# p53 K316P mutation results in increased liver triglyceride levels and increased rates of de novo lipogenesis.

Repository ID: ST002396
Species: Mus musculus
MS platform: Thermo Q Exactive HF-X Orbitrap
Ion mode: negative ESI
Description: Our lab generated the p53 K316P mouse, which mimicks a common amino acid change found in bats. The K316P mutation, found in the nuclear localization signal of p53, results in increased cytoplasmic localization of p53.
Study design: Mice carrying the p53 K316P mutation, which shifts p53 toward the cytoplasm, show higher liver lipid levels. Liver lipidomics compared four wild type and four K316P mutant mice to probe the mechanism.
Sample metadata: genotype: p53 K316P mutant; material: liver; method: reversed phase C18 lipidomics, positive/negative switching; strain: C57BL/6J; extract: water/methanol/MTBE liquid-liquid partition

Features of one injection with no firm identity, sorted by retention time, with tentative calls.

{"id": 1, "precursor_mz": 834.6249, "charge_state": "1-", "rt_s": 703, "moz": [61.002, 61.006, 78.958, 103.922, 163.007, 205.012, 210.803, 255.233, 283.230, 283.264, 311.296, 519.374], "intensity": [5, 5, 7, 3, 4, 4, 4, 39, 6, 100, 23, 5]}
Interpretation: Probably PC 36:0, C44H88NO8P, as [M+HCOO]-.
Annotated peaks: 311.296 C20H39O2-; 283.264 C18H35O2-; 283.230 C17H31O3-; 255.233 C16H31O2-; 205.012 C3H10O8P-

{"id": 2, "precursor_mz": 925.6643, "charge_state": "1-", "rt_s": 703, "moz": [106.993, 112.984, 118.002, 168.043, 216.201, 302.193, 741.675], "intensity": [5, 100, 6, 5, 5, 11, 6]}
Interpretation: Composition C49H95N2NaO10P-; not identified further. This ion alone may not settle the call.

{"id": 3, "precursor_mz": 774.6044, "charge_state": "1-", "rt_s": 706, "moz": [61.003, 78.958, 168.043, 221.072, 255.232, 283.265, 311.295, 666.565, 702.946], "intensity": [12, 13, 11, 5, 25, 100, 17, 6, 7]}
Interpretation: C43H85NO8P-; most likely C43H86NO8P as [M-H]-. No structure assigned. Likely class: Glycerophospholipids.
Annotated peaks: 666.565 C40H77NO4P-; 283.265 C18H35O2-; 168.043 C8H8O4-•

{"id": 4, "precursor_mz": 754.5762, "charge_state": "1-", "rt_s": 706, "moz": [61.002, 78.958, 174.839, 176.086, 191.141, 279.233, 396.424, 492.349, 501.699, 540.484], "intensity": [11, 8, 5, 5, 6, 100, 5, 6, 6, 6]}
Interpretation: Composition C43H81NO7P-; not identified further.

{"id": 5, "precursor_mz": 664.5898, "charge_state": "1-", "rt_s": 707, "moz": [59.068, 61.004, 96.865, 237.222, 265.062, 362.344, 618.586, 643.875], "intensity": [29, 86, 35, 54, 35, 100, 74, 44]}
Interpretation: Composition C41H78NO5-; not identified further. Much of the strong signal is not assigned to this ion.

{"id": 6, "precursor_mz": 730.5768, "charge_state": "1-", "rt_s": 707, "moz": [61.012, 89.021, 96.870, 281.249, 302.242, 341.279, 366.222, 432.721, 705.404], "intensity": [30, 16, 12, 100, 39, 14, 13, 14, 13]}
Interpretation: C41H81NO7P-; most likely C41H82NO7P as [M-H]-. No structure assigned. Much of the strong signal is not assigned to this ion.

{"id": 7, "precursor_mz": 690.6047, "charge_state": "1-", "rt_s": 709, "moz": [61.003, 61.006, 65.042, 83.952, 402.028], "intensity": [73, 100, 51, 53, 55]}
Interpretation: Composition C43H80NO5-; not identified further. This ion alone may not settle the call. Much of the strong signal is not assigned to this ion.

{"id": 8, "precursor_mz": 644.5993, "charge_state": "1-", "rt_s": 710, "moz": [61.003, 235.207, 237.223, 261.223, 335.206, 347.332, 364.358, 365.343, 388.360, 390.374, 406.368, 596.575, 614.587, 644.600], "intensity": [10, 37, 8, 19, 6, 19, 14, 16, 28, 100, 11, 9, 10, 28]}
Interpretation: Tentatively the lipid Cer 42:3;O2 (C42H79NO3, [M-H]-).
Annotated peaks: 644.600 precursor; 390.374 C26H48NO-; 388.360 C26H46NO-; 365.343 C24H45O2-; 347.332 C24H43O-; 261.223 C18H29O-; 237.223 C16H29O-; 235.207 C16H27O-
